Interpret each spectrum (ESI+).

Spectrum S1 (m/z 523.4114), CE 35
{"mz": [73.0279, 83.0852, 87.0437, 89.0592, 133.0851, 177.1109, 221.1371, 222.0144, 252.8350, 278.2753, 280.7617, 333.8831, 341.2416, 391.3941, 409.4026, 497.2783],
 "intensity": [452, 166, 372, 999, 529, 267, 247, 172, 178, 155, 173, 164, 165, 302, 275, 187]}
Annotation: Tentative formulas, best first: C28H60O6P+, score 0.32. The spectrum may be mixed. It comes off at 1.6 min.

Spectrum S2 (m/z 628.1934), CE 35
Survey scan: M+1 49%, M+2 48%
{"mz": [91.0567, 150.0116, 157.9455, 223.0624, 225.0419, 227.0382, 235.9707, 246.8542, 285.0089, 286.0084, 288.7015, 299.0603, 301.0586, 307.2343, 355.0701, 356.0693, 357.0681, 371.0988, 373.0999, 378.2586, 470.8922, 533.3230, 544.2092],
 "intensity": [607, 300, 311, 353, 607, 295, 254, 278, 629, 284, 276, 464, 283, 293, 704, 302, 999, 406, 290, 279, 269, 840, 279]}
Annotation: Likely siloxane background ion. A better scan would help confirm this. It comes off at 1.7 min.

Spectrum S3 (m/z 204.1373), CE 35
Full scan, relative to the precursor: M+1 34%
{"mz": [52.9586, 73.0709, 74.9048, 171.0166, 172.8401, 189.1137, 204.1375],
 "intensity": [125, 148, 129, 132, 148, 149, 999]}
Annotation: Best ion formula, uncertain: C13H18NO+. A better scan would help confirm this. It comes off at 0.9 min.

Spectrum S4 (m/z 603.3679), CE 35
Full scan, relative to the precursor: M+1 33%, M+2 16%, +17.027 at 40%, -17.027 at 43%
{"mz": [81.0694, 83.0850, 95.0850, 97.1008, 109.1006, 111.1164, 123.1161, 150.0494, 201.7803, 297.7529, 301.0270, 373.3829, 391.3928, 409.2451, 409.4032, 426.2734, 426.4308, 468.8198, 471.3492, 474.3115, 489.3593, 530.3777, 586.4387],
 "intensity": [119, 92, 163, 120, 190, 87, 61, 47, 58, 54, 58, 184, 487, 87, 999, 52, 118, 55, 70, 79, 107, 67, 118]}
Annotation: Best ion formula, uncertain: C26H55N2O13+. Another ion of the same compound would help confirm this. It comes off at 1.6 min.

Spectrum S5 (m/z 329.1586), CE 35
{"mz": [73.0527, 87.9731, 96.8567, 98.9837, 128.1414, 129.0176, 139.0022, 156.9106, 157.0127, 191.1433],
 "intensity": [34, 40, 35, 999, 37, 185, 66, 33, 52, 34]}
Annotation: No confident match or formula. The spectrum may be mixed. It comes off at 1.7 min.

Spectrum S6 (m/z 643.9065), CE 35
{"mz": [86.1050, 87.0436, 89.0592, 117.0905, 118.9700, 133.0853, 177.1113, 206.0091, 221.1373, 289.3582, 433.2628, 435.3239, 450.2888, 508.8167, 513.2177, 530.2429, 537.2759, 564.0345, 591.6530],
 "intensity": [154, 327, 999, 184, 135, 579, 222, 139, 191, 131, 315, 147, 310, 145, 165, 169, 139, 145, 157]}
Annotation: Not annotated. The spectrum may be mixed. It comes off at 1.6 min.

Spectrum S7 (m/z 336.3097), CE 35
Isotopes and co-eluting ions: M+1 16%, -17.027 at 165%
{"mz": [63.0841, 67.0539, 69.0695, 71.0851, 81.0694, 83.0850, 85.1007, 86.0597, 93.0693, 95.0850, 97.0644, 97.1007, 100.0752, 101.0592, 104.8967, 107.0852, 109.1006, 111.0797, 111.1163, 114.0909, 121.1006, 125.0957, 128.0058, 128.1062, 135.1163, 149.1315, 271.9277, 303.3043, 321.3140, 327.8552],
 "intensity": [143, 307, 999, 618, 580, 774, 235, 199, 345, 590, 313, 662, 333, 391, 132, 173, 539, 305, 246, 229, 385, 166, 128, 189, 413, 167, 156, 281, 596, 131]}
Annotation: Best ion formula, uncertain: C18H42NO4+. It comes off at 1.7 min.

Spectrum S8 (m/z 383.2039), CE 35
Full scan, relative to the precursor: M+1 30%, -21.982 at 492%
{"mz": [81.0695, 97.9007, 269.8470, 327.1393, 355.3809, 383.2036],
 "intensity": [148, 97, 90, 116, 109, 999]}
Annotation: Best ion formula, uncertain: C18H32NaO7+. Another ion of the same compound would help confirm this. It comes off at 1.7 min.

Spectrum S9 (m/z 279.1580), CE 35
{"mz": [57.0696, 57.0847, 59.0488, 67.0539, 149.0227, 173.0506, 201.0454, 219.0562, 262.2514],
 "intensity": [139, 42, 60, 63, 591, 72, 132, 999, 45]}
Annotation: The ion is C16H23O4+. The spectrum may be mixed. It comes off at 1.5 min.

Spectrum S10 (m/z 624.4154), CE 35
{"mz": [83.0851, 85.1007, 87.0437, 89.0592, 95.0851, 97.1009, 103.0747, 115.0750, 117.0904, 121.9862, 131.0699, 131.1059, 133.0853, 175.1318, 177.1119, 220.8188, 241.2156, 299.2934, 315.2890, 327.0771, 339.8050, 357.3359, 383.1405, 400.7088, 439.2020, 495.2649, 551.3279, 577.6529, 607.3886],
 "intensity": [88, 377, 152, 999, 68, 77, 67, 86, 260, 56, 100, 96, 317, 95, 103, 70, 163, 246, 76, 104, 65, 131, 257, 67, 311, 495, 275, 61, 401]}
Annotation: Neutral losses: NH3 to 607.3886. The spectrum may be mixed. It comes off at 1.7 min.

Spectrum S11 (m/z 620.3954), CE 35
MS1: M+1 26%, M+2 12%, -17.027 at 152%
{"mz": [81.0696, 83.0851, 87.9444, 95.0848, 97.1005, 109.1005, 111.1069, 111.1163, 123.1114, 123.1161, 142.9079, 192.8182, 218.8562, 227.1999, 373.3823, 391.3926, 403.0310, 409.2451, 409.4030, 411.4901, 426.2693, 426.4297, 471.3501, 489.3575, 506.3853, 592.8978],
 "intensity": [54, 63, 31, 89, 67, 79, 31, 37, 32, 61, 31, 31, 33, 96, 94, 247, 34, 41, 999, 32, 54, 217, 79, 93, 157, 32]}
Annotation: Unassigned. It comes off at 1.6 min.

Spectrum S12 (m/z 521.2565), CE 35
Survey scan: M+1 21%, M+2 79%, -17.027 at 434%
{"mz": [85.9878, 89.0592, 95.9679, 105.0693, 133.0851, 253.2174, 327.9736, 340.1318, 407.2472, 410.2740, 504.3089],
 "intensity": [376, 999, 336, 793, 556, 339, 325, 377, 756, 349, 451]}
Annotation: Best ion formula, uncertain: C22H42NaO12+. Another ion of the same compound would help confirm this. It comes off at 1.6 min.

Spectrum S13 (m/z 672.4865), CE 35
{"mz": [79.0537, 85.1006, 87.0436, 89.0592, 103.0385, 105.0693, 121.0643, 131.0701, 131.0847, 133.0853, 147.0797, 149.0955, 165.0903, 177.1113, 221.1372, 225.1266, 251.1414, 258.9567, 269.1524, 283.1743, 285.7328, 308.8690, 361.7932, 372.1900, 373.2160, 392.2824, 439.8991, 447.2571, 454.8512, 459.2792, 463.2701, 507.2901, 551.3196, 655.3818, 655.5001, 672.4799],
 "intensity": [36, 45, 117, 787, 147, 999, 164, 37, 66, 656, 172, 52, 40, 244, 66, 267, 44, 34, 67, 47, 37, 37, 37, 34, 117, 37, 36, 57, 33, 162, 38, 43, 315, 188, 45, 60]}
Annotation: Likely formula C33H66O12 ([M+NH4]+, ion C33H70NO12+). A better scan would help confirm this. The spectrum may be mixed. It comes off at 1.8 min.
Ranked candidates for C33H66O12 [M+NH4]+: 13% CCCCCCCCCCCCOCCOCCOCCOCCOCCOCCOCCOCCOCCOCCC(=O)O | 8% CCCCCCCCCCCCOCCOCCOCCOCCOCCOCCOCCOCCOCCOCC(=O)OC | 6% CCCCCCCCCCCOCCOCCOCCOCCOCCOCCOCCOCCOCCOCCC(=O)OC (in silico) | 73% something else

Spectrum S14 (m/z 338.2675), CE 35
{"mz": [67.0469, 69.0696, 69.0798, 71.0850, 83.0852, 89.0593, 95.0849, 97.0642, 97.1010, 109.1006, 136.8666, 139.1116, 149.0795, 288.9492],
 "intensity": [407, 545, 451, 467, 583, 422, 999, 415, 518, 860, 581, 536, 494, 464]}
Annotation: Best ion formula, uncertain: C20H36NO3+. It comes off at 1.8 min.

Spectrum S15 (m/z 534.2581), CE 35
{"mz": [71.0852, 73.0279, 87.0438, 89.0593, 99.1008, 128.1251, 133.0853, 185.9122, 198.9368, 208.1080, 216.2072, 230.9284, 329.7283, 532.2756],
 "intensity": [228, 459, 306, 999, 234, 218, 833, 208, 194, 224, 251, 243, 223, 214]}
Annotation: Tentative formulas, best first: C30H36N3O6+, score 0.23. The spectrum may be mixed. It comes off at 1.6 min.

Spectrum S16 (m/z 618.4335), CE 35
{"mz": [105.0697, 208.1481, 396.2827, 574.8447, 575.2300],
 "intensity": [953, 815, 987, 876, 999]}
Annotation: Best ion formula, uncertain: C36H60NO7+. A better scan would help confirm this. It comes off at 1.7 min.

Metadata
Organism or sample type: Homo sapiens
Mass spectrometer: Obitrap ID-X Tribrid
Study design: Human tibial bone from four body donors was sampled fresh and again after skeletonisation outdoors at several post-mortem intervals. Metabolomics and lipidomics were run to find markers that separate fresh from decomposed bone and estimate the post-mortem interval.
Run details: decomposition stage: Skeletonised; method: HILIC, positive ESI, metabolomics; clinical group: deceased body donor; time: 219 days post-mortem; material: tibial bone
Title: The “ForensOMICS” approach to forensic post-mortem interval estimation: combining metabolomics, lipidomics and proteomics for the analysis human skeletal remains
